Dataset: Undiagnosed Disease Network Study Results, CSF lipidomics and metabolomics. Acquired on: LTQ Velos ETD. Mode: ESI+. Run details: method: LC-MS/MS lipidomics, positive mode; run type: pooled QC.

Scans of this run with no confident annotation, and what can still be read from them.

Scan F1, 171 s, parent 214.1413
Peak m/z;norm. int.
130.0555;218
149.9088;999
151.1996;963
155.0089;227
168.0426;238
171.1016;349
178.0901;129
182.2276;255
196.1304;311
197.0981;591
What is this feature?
Losses from the precursor: H2O to 196.1304.

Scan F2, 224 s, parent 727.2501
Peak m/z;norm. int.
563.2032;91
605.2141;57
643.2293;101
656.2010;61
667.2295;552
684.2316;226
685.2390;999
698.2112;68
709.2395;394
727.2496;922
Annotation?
Likely formula C40H34N6O8 ([M+H]+, ion C40H35N6O8+). (p = 0.77).
Chance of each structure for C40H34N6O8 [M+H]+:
- CCOc1cc2c(cc1NC(=O)c1ccccc1)Oc1c(NC(C)=O)c3c(c(NC(C)=O)c1=N2)Oc1cc(NC(=O)c2ccccc2)c(OCC)cc1N=3, p=44%
- CCOc1cc2c(cc1C(=O)Nc1ccccc1)Oc1c(NC(C)=O)c3c(c(NC(C)=O)c1=N2)Oc1cc(C(=O)Nc2ccccc2)c(OCC)cc1N=3, p=21%
- none of these, p=35%
Assigned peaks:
- m/z 727.2496 precursor
- m/z 709.2395 C40H33N6O7+ (loss of H2O)
- m/z 685.2390 C38H33N6O7+ (loss of C2H2O)
- m/z 667.2295 C38H31N6O6+ (loss of C2H4O2)
- m/z 656.2010 C38H30N3O8+ (loss of C2H5N3)
- m/z 643.2293 C36H31N6O6+ (loss of C4H4O2)
- m/z 605.2141 C33H29N6O6+
- m/z 563.2032 C31H27N6O5+

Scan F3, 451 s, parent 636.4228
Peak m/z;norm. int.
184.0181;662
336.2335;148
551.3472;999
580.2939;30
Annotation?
Ion formula probably C32H63NO9P+. A better scan would help confirm this. (p = 0.83).
Assigned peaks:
- m/z 551.3472 C31H52O6P+ (loss of CH11NO3)

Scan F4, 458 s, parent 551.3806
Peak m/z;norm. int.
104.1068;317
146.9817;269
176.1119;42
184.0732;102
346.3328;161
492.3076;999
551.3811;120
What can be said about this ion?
Ion formula probably C32H52N2NaO4+. This ion alone may not settle the call. (p = 0.76).
Assigned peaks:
- m/z 551.3811 precursor
- m/z 492.3076 C29H43NNaO4+ (loss of C3H9N)
- m/z 346.3328 C23H42N2+•
- m/z 184.0732 C10H11NNaO+
- m/z 104.1068 C5H14NO+

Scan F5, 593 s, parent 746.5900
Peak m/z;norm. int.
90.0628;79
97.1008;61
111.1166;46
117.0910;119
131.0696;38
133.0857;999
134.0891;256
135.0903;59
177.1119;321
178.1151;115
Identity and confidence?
Fragments with one fitting formula: 133.0857 C6H13O3+, 117.0910 C6H13O2+, 97.1008 C7H13+. Commonly read as 133.0857 (polyethylene glycol unit), though other structures fit. Formula candidates: C45H80NO7+ (53% of fragment height).

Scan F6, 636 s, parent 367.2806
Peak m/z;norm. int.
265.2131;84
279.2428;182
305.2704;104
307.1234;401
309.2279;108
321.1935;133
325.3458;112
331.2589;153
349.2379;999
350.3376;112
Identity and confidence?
Losses from the precursor: 2 H2O to 331.2589.

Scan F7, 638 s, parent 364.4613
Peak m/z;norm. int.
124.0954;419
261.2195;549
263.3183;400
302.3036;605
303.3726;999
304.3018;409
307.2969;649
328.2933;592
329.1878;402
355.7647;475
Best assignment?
Unassigned.

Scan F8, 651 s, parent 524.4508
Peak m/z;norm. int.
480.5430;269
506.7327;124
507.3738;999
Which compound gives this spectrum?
Ion formula probably C28H62NO7+. A better scan would help confirm this. Much of the strong signal is not assigned to this ion.

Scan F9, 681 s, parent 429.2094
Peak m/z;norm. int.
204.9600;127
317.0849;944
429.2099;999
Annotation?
Likely formula C20H38O4S2 ([M+Na]+, ion C20H38NaO4S2+). (p = 0.77).
Chance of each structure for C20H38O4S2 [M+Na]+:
- CCCCC(CC)COC(=O)CSSCC(=O)OCC(CC)CCCC, p=25%
- CCCCC(CC)COC(=O)C(S)C(S)C(=O)OCC(CC)CCCC (in silico), p=4%
- none of these, p=71%
Assigned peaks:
- m/z 429.2099 precursor
- m/z 317.0849 C12H22NaO4S2+
- m/z 204.9600 C4H6NaO4S2+

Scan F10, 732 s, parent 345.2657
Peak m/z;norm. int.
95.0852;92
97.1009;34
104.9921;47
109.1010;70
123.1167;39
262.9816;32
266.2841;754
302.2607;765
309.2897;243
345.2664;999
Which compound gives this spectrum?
Ion formula probably C19H38ClN2O+. (p = 0.61).
Assigned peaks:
- m/z 345.2664 precursor
- m/z 309.2897 C19H37N2O+ (loss of HCl)
- m/z 302.2607 C18H37ClN+ (loss of HNCO)
- m/z 266.2841 C18H36N+ (loss of CH2ClNO)
- m/z 123.1167 C9H15+
- m/z 109.1010 C8H13+
- m/z 97.1009 C7H13+
- m/z 95.0852 C7H11+

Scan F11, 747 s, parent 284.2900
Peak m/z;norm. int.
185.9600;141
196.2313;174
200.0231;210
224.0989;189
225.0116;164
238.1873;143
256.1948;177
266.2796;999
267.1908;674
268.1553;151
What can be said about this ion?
Losses from the precursor: H2O to 266.2796.

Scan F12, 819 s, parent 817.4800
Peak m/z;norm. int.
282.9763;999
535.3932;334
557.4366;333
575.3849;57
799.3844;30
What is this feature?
Likely formula C40H75O13P ([M+Na]+, ion C40H75NaO13P+). A better scan would help confirm this. (p = 0.90).
Assigned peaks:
- m/z 557.4366 C30H62NaO7+

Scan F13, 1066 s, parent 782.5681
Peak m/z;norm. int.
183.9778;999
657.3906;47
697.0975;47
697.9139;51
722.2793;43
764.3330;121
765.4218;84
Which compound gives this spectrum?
Ion formula probably C44H81NO8P+.

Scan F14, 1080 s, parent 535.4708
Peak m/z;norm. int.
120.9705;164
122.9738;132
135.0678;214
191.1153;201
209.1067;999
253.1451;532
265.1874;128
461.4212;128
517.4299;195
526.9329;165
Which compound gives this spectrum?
The ion is C34H63O4+. A better scan would help confirm this.

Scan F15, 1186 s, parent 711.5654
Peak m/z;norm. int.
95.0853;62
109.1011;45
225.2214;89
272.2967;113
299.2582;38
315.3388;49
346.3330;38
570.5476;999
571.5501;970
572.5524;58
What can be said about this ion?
Losses from the precursor: C2H8NO4P to 570.5476. Fragments with one fitting formula: 95.0853 C7H11+.

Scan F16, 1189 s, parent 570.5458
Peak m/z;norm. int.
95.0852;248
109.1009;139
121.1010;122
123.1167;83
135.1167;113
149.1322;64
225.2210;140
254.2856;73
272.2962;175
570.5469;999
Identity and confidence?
Fragments with one fitting formula: 149.1322 C11H17+, 135.1167 C10H15+, 123.1167 C9H15+, 121.1010 C9H13+, 109.1009 C8H13+, 95.0852 C7H11+.

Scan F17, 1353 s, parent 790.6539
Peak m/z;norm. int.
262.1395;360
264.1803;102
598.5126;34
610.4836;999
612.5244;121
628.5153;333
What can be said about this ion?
The ion is C48H88NO7+. A better scan would help confirm this.

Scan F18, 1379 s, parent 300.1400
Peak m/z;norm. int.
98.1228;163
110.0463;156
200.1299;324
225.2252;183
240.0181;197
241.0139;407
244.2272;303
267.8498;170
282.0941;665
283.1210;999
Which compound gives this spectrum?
No annotation.

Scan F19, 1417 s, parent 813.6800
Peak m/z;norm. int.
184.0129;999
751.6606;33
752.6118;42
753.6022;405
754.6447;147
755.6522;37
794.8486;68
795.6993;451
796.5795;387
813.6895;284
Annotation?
A weak lead: SM 42:2;O2, C47H93N2O6P, [M+H]+. A better scan would help confirm this. (p = 0.50).
Assigned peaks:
- m/z 813.6895 precursor
- m/z 754.6447 C45H89NO5P+ (loss of C2H5NO)
- m/z 753.6022 C44H84NO6P+•

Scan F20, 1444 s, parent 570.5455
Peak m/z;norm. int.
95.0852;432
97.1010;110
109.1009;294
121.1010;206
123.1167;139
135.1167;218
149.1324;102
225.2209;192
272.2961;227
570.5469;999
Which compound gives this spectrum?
Fragments with one fitting formula: 149.1324 C11H17+, 135.1167 C10H15+, 123.1167 C9H15+, 121.1010 C9H13+, 109.1009 C8H13+, 97.1010 C7H13+, 95.0852 C7H11+.

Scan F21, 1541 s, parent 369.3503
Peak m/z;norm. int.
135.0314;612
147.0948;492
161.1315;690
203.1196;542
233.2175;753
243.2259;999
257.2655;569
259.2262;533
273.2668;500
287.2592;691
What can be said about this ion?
The ion is C27H45+. A better scan would help confirm this. Much of the strong signal is not assigned to this ion.

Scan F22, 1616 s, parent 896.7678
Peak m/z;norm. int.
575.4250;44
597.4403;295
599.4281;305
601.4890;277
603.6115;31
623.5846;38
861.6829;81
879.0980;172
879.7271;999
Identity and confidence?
Ion formula probably C57H102NO6+.

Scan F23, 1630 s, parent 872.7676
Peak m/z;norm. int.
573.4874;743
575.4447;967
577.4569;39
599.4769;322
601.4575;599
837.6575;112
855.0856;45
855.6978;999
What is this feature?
Ion formula probably C55H102NO6+. Much of the strong signal is not assigned to this ion.

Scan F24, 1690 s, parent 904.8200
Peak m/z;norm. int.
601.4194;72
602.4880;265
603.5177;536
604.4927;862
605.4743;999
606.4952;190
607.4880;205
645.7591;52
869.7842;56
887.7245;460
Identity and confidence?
Ion formula probably C57H108NO6+. What was isolated is the M+2 isotope of that ion.

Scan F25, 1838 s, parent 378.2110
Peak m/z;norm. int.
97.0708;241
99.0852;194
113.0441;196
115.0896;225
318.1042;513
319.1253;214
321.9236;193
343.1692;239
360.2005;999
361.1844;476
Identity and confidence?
Losses from the precursor: NH3 to 361.1844, H2O to 360.2005.

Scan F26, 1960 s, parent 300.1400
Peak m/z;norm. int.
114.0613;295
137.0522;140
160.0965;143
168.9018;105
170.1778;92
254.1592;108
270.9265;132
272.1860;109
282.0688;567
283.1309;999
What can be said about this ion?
Fragments with one fitting formula: 160.0965 C7H14NO3+.

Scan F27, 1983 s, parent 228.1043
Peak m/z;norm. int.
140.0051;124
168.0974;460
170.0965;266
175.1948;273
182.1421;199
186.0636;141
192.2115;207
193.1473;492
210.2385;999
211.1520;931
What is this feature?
No confident match or formula.
